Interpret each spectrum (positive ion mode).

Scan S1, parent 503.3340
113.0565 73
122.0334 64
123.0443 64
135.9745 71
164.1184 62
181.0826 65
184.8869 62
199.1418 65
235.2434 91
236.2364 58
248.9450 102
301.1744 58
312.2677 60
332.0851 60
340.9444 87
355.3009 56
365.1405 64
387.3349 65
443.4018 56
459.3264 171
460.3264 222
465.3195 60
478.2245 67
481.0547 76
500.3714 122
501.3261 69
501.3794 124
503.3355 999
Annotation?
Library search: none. Formula: undetermined. Neutral losses: HNCO to 460.3264. Low-mass fragments fit 164.1184 C9H14N3+, 123.0443 C7H7O2+. RT 463 s.

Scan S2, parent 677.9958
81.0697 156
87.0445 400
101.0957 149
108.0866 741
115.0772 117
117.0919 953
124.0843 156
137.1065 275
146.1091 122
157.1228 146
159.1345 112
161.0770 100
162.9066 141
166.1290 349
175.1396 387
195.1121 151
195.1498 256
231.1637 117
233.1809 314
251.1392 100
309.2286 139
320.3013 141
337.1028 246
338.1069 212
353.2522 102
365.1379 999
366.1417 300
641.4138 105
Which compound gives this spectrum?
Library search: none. Formula: undetermined. Low-mass fragments fit 157.1228 C9H17O2+, 87.0445 C4H7O2+, 81.0697 C6H9+. RT 473 s.

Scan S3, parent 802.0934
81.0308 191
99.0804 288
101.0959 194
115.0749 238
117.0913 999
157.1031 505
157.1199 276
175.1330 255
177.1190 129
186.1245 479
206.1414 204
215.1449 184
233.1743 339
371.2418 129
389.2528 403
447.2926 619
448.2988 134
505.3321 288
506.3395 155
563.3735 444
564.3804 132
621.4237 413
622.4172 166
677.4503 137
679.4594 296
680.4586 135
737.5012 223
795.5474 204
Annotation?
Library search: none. Formula: undetermined. Low-mass fragments fit 117.0913 C6H13O2+, 101.0959 C6H13O+, 99.0804 C6H11O+. RT 522 s.

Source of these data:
Species: Homo sapiens
Instrument: maXis
Study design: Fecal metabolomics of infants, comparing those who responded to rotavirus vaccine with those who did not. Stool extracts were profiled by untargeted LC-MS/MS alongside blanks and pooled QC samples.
Sample: cesarean delivery: No; clinical group: rotavirus vaccine responder; material: stool; treatment: antibiotic use: <1 week; extract: 90% ethanol
Title: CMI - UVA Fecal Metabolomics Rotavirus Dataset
